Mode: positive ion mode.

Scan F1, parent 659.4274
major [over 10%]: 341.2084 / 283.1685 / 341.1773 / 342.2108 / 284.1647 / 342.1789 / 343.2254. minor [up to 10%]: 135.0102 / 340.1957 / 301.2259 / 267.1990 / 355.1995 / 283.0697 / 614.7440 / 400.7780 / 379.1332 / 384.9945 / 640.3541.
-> Ion formula probably C40H60NaO6+. Another ion of the same compound would help confirm this. tR 4.1 min.
Annotated peaks: 341.1773: C21H25O4+; 355.1995: C24H28NaO+

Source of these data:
Species: Cyanobacteria
Instrument: maXis
Preparation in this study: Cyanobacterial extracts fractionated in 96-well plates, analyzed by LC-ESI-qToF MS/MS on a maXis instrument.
Sample metadata: method: LC-ESI-qToF MS/MS, maXis
Project: Cyanobacteria
Repository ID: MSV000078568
